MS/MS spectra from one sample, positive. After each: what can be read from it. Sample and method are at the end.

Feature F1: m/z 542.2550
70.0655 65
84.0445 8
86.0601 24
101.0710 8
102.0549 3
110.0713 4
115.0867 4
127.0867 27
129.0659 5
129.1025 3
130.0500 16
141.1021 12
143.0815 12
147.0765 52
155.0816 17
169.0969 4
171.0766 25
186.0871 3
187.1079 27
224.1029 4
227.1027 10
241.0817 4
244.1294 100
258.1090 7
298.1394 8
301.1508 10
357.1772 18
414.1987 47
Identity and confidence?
Ion formula probably C22H36N7O9+. (p = 0.56). tR 55 s.
Fragment ions: 70.0655 C4H8N+; 84.0445 C4H6NO+; 86.0601 C4H8NO+; 101.0710 C4H9N2O+; 127.0867 C6H11N2O+; 129.0659 C5H9N2O2+; 130.0500 C5H8NO3+; 141.1021 C7H13N2O+; 143.0815 C6H11N2O2+; 147.0765 C5H11N2O3+; 155.0816 C7H11N2O2+; 171.0766 C7H11N2O3+; 187.1079 C8H15N2O3+; 227.1027 C10H15N2O4+; 241.0817 C10H13N2O5+; 244.1294 C10H18N3O4+; 298.1394 C13H20N3O5+; 301.1508 C12H21N4O5+; 357.1772 C15H25N4O6+ (C7H11N3O3 lost); 414.1987 C17H28N5O7+ (C5H8N2O2 lost)

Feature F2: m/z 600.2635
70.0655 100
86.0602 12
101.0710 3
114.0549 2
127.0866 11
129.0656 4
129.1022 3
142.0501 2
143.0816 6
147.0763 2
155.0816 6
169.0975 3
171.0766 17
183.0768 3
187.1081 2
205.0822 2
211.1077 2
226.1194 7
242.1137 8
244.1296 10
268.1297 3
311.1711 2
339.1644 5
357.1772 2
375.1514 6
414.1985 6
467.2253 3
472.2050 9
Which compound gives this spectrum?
Ion formula probably C24H38N7O11+. The call may need more than this one scan. (p = 0.73). tR 60 s.
Fragment ions: 70.0655 C4H8N+; 86.0602 C4H8NO+; 127.0866 C6H11N2O+; 129.0656 C5H9N2O2+; 143.0816 C6H11N2O2+; 155.0816 C7H11N2O2+; 171.0766 C7H11N2O3+; 226.1194 C10H16N3O3+; 242.1137 C10H16N3O4+; 244.1296 C10H18N3O4+; 339.1644 C14H27O9+; 375.1514 C14H23N4O8+; 472.2050 C19H30N5O9+ (C5H8N2O2 lost)

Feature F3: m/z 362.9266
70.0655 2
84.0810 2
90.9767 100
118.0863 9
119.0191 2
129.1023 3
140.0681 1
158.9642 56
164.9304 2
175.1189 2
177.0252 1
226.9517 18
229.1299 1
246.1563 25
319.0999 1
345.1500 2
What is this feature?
Likely inorganic or metal-containing ion. (p = 0.80). tR 37 s.

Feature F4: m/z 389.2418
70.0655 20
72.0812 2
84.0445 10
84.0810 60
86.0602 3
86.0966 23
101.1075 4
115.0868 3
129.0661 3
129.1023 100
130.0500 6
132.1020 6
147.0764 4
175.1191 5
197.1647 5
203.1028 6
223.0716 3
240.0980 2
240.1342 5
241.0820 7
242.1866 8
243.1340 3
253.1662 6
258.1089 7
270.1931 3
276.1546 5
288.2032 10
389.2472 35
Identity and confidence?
Ion C17H33N4O6+, likely [M+H]+ of C17H32N4O6; structure open. This scan alone may not settle the call. (p = 0.72). tR 51 s.
Fragment ions: 70.0655 C4H8N+; 84.0445 C4H6NO+; 84.0810 C5H10N+; 86.0966 C5H12N+; 101.1075 C5H13N2+; 129.1023 C6H13N2O+; 130.0500 C5H8NO3+; 132.1020 C6H14NO2+; 175.1191 C6H15N4O2+; 197.1647 C11H21N2O+ (C6H12N2O5 lost); 203.1028 C8H15N2O4+ (C9H18N2O2 lost); 240.1342 C11H18N3O3+ (C6H15NO3 lost); 242.1866 C12H24N3O2+ (C5H9NO4 lost); 253.1662 C12H21N4O2+ (C5H12O4 lost); 258.1089 C10H16N3O5+ (C7H17NO lost); 276.1546 C11H22N3O5+ (C6H11NO lost)
Ranked candidates for C17H32N4O6 [M+H]+: 0.21 Lys-Ile-Glu, CCC(C)C(NC(=O)C(N)CCCCN)C(=O)NC(CCC(=O)O)C(=O)O; 0.08 Lys-Leu-Glu, CC(C)CC(NC(=O)C(N)CCCCN)C(=O)NC(CCC(=O)O)C(=O)O; 0.71 not listed

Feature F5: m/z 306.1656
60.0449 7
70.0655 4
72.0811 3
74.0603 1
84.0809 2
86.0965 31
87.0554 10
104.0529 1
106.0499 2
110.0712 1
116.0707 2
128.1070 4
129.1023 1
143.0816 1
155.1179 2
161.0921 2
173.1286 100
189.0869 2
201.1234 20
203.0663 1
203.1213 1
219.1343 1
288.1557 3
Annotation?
Ion C12H24N3O6+, likely [M+H]+ of C12H23N3O6; structure open. Likely class: Polypeptides. (p = 1.00). tR 55 s.
Fragment ions: 60.0449 C2H6NO+; 70.0655 C4H8N+; 86.0965 C5H12N+; 87.0554 C3H7N2O+; 173.1286 C8H17N2O2+ (C4H7NO4 lost); 201.1234 C9H17N2O3+ (C3H7NO3 lost)
Ranked candidates for C12H23N3O6 [M+H]+: 0.16 Ser-Leu-Ser, CC(C)CC(NC(=O)C(N)CO)C(=O)NC(CO)C(=O)O; 0.04 Ser-Ile-Ser, CCC(C)C(NC(=O)C(N)CO)C(=O)NC(CO)C(=O)O; 0.80 not listed

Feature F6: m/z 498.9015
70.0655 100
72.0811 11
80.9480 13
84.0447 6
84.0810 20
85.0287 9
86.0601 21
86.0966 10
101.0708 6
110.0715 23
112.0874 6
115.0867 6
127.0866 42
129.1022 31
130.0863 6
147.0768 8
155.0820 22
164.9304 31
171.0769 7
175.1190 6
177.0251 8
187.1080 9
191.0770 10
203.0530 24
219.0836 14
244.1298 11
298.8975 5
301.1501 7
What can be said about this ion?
Reads as salt cluster ion (C7H3O10F6Na6+). This scan alone may not settle the call. (p = 0.94). tR 38 s.

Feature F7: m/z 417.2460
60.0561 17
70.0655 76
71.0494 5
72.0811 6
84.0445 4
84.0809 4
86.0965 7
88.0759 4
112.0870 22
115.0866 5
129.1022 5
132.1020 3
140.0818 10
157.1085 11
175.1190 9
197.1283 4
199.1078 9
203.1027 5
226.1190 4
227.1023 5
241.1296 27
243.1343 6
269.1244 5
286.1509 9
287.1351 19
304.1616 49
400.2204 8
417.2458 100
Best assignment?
Tentatively Arg-Glu-Ile, CCC(C)C(NC(=O)C(CCC(=O)O)NC(=O)C(N)CCCN=C(N)N)C(=O)O or a related isomer (C17H32N6O6, [M+H]+). Likely class: Polypeptides. (p = 0.52). tR 56 s.
Fragment ions: 70.0655 C4H8N+; 71.0494 C4H7O+; 72.0811 C4H10N+; 84.0445 C4H6NO+; 84.0809 C5H10N+; 86.0965 C5H12N+; 88.0759 C4H10NO+; 112.0870 C5H10N3+; 115.0866 C5H11N2O+; 129.1022 C6H13N2O+; 132.1020 C6H14NO2+; 140.0818 C6H10N3O+; 157.1085 C6H13N4O+; 175.1190 C6H15N4O2+; 197.1283 C10H17N2O2+; 199.1078 C9H15N2O3+; 203.1027 C8H15N2O4+; 226.1190 C10H16N3O3+ (C7H17N3O3 lost); 227.1023 C10H15N2O4+ (C7H18N4O2 lost); 241.1296 C10H17N4O3+ (C7H16N2O3 lost); 269.1244 C11H17N4O4+ (C6H16N2O2 lost); 286.1509 C11H20N5O4+ (C6H13NO2 lost); 287.1351 C11H19N4O5+ (C6H14N2O lost); 304.1616 C11H22N5O5+ (C6H11NO lost); 400.2204 C17H30N5O6+ (NH3 lost); 417.2458 C17H33N6O6+ (precursor)
Ranked candidates for C17H32N6O6 [M+H]+: 0.18 Arg-Glu-Ile, CCC(C)C(NC(=O)C(CCC(=O)O)NC(=O)C(N)CCCN=C(N)N)C(=O)O; 0.11 Arg-Glu-Leu, CC(C)CC(NC(=O)C(CCC(=O)O)NC(=O)C(N)CCCN=C(N)N)C(=O)O; 0.71 not listed

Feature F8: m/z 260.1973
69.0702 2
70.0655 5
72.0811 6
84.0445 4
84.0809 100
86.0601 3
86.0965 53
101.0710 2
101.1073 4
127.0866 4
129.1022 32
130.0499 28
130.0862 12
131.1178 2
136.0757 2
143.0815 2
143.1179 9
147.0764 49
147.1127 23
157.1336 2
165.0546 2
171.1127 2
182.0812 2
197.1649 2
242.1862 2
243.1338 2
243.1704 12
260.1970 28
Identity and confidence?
Likely H-Lys-Leu-OH, CC(C)CC(NC(=O)C(N)CCCCN)C(=O)O or a close isomer (C12H25N3O3, [M+H]+). Likely class: Carboxylic acids and derivatives. (p = 0.75). tR 40 s.
Fragment ions: 70.0655 C4H8N+ (C8H18N2O3 lost); 72.0811 C4H10N+ (C8H16N2O3 lost); 84.0445 C4H6NO+ (C8H20N2O2 lost); 84.0809 C5H10N+ (C7H16N2O3 lost); 86.0965 C5H12N+ (C7H14N2O3 lost); 101.1073 C5H13N2+ (C7H13NO3 lost); 129.1022 C6H13N2O+ (C6H13NO2 lost); 130.0499 C5H8NO3+ (C7H18N2 lost); 130.0862 C6H12NO2+ (C6H14N2O lost); 143.1179 C7H15N2O+ (C5H11NO2 lost); 147.0764 C5H11N2O3+ (C7H15N lost); 147.1127 C6H15N2O2+ (C6H11NO lost); 243.1704 C12H23N2O3+ (NH3 lost); 260.1970 C12H26N3O3+ (precursor)
Ranked candidates for C12H25N3O3 [M+H]+: 0.09 Lysyl-Isoleucine, CCC(C)C(NC(=O)C(N)CCCCN)C(=O)O; 0.05 isoleucyl-lysine, CCC(C)C(N)C(=O)NC(CCCCN)C(=O)O; 0.05 H-Lys-Leu-OH, CC(C)CC(NC(=O)C(N)CCCCN)C(=O)O; 0.03 6-amino-2-(2-aminohexanoylamino)hexanoic acid, CCCCC(N)C(=O)NC(CCCCN)C(=O)O; 0.78 not listed

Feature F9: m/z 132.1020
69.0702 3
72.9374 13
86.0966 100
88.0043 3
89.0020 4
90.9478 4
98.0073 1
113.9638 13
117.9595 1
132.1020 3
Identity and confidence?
Tentatively Isoleucine, CCC(C)C(N)C(=O)O or a related isomer (C6H13NO2, [M+H]+). Likely class: Carboxylic acids and derivatives. (p = 0.60). tR 35 s.
Fragment ions: 86.0966 C5H12N+ (CH2O2 lost); 132.1020 C6H14NO2+ (precursor)
Ranked candidates for C6H13NO2 [M+H]+: 0.60 Isoleucine, CCC(C)C(N)C(=O)O; 0.06 Leucine, CC(C)CC(N)C(=O)O; 0.34 not listed

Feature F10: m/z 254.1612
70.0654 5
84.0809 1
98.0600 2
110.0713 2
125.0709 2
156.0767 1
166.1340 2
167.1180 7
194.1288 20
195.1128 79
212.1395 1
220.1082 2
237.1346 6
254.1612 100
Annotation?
Tentatively Verpacamide A, NC(N)=NCCCC1NC(=O)C2CCCN2C1=O or a related isomer (C11H19N5O2, [M+H]+). Likely class: Carboxylic acids and derivatives. (p = 0.60). tR 55 s.
Fragment ions: 70.0654 C4H8N+ (C7H12N4O2 lost); 167.1180 C9H15N2O+ (C2H5N3O lost); 194.1288 C10H16N3O+ (CH4N2O lost); 195.1128 C10H15N2O2+ (CH5N3 lost); 237.1346 C11H17N4O2+ (NH3 lost); 254.1612 C11H20N5O2+ (precursor)
Ranked candidates for C11H19N5O2 [M+H]+: 0.60 Verpacamide A, NC(N)=NCCCC1NC(=O)C2CCCN2C1=O; 0.40 not listed

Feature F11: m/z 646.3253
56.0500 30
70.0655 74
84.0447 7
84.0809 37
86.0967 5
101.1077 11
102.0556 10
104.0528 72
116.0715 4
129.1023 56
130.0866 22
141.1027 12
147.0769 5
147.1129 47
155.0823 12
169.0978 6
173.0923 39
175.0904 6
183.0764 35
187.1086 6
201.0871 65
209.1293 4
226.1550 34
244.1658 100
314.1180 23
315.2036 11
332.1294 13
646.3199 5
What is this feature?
Tentatively CSCCC(NC(=O)C(C)NC(=O)C(N)CCC(=O)O)C(=O)NC(C)C(=O)N1CCCC1C(=O)NC(CCCCN)C(=O)O or a related isomer (C27H47N7O9S, [M+H]+). Likely class: Polypeptides. (p = 0.58). tR 60 s.
Fragment ions: 56.0500 C3H6N+; 70.0655 C4H8N+; 84.0447 C4H6NO+; 84.0809 C5H10N+; 86.0967 C5H12N+; 101.1077 C5H13N2+; 102.0556 C4H8NO2+; 104.0528 C4H10NS+; 116.0715 C5H10NO2+; 129.1023 C6H13N2O+; 130.0866 C6H12NO2+; 141.1027 C7H13N2O+; 147.0769 C5H11N2O3+; 147.1129 C6H15N2O2+; 155.0823 C7H11N2O2+; 169.0978 C8H13N2O2+; 173.0923 C7H13N2O3+; 175.0904 C7H15N2OS+; 183.0764 C8H11N2O3+; 187.1086 C8H15N2O3+; 201.0871 C8H13N2O4+; 209.1293 C11H17N2O2+; 226.1550 C11H20N3O2+; 244.1658 C11H22N3O3+; 315.2036 C14H27N4O4+; 646.3199 C27H48N7O9S+ (precursor)
Ranked candidates for C27H47N7O9S [M+H]+: 0.58 CSCCC(NC(=O)C(C)NC(=O)C(N)CCC(=O)O)C(=O)NC(C)C(=O)N1CCCC1C(=O)NC(CCCCN)C(=O)O; 0.42 not listed

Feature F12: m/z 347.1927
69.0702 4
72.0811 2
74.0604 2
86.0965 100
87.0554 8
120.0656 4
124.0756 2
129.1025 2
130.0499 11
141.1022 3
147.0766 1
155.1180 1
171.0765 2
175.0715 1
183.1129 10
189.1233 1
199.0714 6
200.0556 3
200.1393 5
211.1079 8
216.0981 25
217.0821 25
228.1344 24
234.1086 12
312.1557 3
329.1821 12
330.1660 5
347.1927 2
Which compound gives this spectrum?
Tentatively Ile-Asn-Thr, CCC(C)C(N)C(=O)NC(CC(N)=O)C(=O)NC(C(=O)O)C(C)O or a related isomer (C14H26N4O6, [M+H]+). Likely class: Polypeptides. (p = 0.52). tR 60 s.
Fragment ions: 69.0702 C5H9+; 86.0965 C5H12N+; 87.0554 C3H7N2O+; 130.0499 C5H8NO3+; 183.1129 C9H15N2O2+ (C5H12N2O4 lost); 199.0714 C8H11N2O4+ (C6H16N2O2 lost); 200.1393 C9H18N3O2+ (C5H9NO4 lost); 211.1079 C10H15N2O3+ (C4H12N2O3 lost); 216.0981 C8H14N3O4+ (C6H13NO2 lost); 217.0821 C8H13N2O5+ (C6H14N2O lost); 228.1344 C10H18N3O3+ (C4H9NO3 lost); 234.1086 C8H16N3O5+ (C6H11NO lost); 329.1821 C14H25N4O5+ (H2O lost); 330.1660 C14H24N3O6+ (NH3 lost); 347.1927 C14H27N4O6+ (precursor)
Ranked candidates for C14H26N4O6 [M+H]+: 0.42 Ile-Asn-Thr, CCC(C)C(N)C(=O)NC(CC(N)=O)C(=O)NC(C(=O)O)C(C)O; 0.07 Leu-Asn-Thr, CC(C)CC(N)C(=O)NC(CC(N)=O)C(=O)NC(C(=O)O)C(C)O; 0.51 not listed

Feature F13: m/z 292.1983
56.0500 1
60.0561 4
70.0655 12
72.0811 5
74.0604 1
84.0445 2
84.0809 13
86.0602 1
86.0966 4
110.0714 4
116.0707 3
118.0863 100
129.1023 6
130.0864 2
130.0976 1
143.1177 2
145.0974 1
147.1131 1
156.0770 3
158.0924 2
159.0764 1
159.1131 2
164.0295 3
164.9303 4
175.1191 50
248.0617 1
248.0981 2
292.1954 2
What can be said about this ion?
Ion formula probably C11H26N5O4+. Another ion of the same compound would help confirm this. (p = 0.59). tR 38 s.
Fragment ions: 70.0655 C4H8N+; 72.0811 C4H10N+; 84.0809 C5H10N+; 110.0714 C5H8N3+ (C6H18N2O4 lost); 118.0863 C5H12NO2+ (C6H14N4O2 lost); 129.1023 C6H13N2O+ (C5H13N3O3 lost); 175.1191 C6H15N4O2+ (C5H11NO2 lost); 292.1954 C11H26N5O4+ (precursor)

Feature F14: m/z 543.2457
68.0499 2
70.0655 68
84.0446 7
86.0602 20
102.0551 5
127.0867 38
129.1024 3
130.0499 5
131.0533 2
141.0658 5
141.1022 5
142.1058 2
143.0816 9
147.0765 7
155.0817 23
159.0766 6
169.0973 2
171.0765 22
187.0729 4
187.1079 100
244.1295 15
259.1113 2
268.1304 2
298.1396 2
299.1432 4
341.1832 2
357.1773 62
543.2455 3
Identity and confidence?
By mass alone: 171.0765 C7H11N2O3+, 159.0766 C6H11N2O3+, 155.0817 C7H11N2O2+, 147.0765 C5H11N2O3+, 143.0816 C6H11N2O2+, 141.1022 C7H13N2O+, 141.0658 C6H9N2O2+, 127.0867 C6H11N2O+, 102.0551 C4H8NO2+, 86.0602 C4H8NO+, 84.0446 C4H6NO+, 70.0655 C4H8N+. Commonly read as 70.0655 (proline immonium), though other structures fit. Candidate ion formulas, none certain: C27H35N4O8+ (95% of fragment height). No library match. tR 58 s.

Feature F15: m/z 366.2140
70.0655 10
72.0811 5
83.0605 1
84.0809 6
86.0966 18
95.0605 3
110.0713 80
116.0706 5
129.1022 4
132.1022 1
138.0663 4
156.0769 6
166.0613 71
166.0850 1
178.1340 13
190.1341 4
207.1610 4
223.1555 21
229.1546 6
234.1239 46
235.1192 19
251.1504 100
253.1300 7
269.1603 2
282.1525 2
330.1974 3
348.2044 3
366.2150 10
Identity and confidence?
Tentatively CC(C)CC(N)C(=O)NC(Cc1cnc[nH]1)C(=O)N1CCCC1C(=O)O or a related isomer (C17H27N5O4, [M+H]+). (p = 0.53). tR 54 s.
Fragment ions: 70.0655 C4H8N+; 72.0811 C4H10N+; 84.0809 C5H10N+; 86.0966 C5H12N+; 110.0713 C5H8N3+; 116.0706 C5H10NO2+; 138.0663 C6H8N3O+; 156.0769 C6H10N3O2+; 166.0613 C7H8N3O2+; 178.1340 C10H16N3+ (C7H12N2O4 lost); 223.1555 C11H19N4O+ (C6H9NO3 lost); 229.1546 C11H21N2O3+ (C6H7N3O lost); 234.1239 C12H16N3O2+ (C5H12N2O2 lost); 235.1192 C11H15N4O2+ (C6H13NO2 lost); 251.1504 C12H19N4O2+ (C5H9NO2 lost); 253.1300 C11H17N4O3+ (C6H11NO lost); 366.2150 C17H28N5O4+ (precursor)
Ranked candidates for C17H27N5O4 [M+H]+: 0.39 CC(C)CC(N)C(=O)NC(Cc1cnc[nH]1)C(=O)N1CCCC1C(=O)O; 0.17 CCC(C)C(N)C(=O)NC(Cc1cnc[nH]1)C(=O)N1CCCC1C(=O)O; 0.44 not listed

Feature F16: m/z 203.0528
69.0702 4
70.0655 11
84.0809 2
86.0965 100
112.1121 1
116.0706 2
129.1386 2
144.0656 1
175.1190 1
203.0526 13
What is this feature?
No confident formula. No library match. tR 38 s.

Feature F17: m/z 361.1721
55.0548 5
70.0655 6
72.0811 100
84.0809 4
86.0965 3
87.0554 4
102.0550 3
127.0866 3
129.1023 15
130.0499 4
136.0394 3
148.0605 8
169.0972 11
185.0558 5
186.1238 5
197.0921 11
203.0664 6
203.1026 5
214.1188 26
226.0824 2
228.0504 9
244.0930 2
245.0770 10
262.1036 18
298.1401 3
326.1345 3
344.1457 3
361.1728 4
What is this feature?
Tentatively Val-Asn-Glu, CC(C)C(N)C(=O)NC(CC(N)=O)C(=O)NC(CCC(=O)O)C(=O)O or a related isomer (C14H24N4O7, [M+H]+). (p = 0.61). tR 51 s.
Fragment ions: 55.0548 C4H7+; 70.0655 C4H8N+; 72.0811 C4H10N+; 84.0809 C5H10N+; 129.1023 C6H13N2O+; 148.0605 C5H10NO4+; 169.0972 C8H13N2O2+ (C6H12N2O5 lost); 185.0558 C7H9N2O4+ (C7H16N2O3 lost); 186.1238 C8H16N3O2+ (C6H9NO5 lost); 197.0921 C9H13N2O3+ (C5H12N2O4 lost); 203.0664 C7H11N2O5+ (C7H14N2O2 lost); 203.1026 C8H15N2O4+ (C6H10N2O3 lost); 214.1188 C9H16N3O3+ (C5H9NO4 lost); 228.0504 C9H10NO6+ (C5H15N3O lost); 245.0770 C9H13N2O6+ (C5H12N2O lost); 262.1036 C9H16N3O6+ (C5H9NO lost); 361.1728 C14H25N4O7+ (precursor)
Ranked candidates for C14H24N4O7 [M+H]+: 0.61 Val-Asn-Glu, CC(C)C(N)C(=O)NC(CC(N)=O)C(=O)NC(CCC(=O)O)C(=O)O; 0.39 not listed

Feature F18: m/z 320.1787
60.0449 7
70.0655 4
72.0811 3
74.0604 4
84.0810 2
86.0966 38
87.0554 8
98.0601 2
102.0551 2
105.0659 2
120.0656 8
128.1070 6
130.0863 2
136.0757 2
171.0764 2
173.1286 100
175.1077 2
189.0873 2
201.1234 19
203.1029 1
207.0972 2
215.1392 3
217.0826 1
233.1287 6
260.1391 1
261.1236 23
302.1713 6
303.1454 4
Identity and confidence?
By mass alone: 128.1070 C7H14NO+, 120.0656 C4H10NO3+, 87.0554 C3H7N2O+, 86.0966 C5H12N+, 60.0449 C2H6NO+. Commonly read as 86.0966 (leucine or isoleucine immonium), though other structures fit. No confident formula. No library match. tR 58 s.

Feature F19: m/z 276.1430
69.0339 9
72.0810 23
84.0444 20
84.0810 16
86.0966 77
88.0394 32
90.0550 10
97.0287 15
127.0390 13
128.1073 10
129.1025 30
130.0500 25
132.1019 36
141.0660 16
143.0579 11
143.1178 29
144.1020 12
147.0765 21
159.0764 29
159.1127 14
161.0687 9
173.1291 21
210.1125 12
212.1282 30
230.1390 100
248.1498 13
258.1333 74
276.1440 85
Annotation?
Ion C11H19N5NaO2+, likely [M+Na]+ of C11H19N5O2; structure open. Likely class: Carboxylic acids and derivatives. Another ion of the same compound would help confirm this. (p = 0.85). tR 44 s.
Fragment ions: 69.0339 C4H5O+; 72.0810 C4H10N+; 84.0444 C4H6NO+ (C7H13N4NaO lost); 84.0810 C5H10N+ (C6H9N4NaO2 lost); 86.0966 C5H12N+ (C6H7N4NaO2 lost); 88.0394 C3H6NO2+ (C8H13N4Na lost); 90.0550 C3H8NO2+ (C8H11N4Na lost); 97.0287 C5H5O2+ (C6H14N5Na lost); 127.0390 C7H6NNa+•; 128.1073 C7H14NO+ (C4H5N4NaO lost); 129.1025 C6H13N2O+ (C5H6N3NaO lost); 130.0500 C6H7N2Na+•; 132.1019 C6H14NO2+ (C5H5N4Na lost); 141.0660 C6H9N2O2+ (C5H10N3Na lost); 143.0579 C7H8N2Na+ (C4H11N3O2 lost); 143.1178 C7H15N2O+ (C4H4N3NaO lost); 144.1020 C7H14NO2+ (C4H5N4Na lost); 159.0764 C7H10N3Na+•; 159.1127 C7H15N2O2+ (C4H4N3Na lost); 161.0687 C7H10N2NaO+ (C4H9N3O lost); 173.1291 C8H17N2O2+ (C3H2N3Na lost); 258.1333 C11H17N5NaO+ (H2O lost); 276.1440 C11H19N5NaO2+ (precursor)

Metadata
Mass spectrometer: Q Exactive
Preparation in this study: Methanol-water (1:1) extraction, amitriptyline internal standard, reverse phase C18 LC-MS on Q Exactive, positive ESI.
Run details: method: C18 reverse phase, positive ESI, Q Exactive; treatment: phloretin; setting: anaerobic; medium: diluted BHI; time: 6 h; run type: medium control; extract: methanol-water (1:1)
Project: Bacteroides thetaiotaomicron
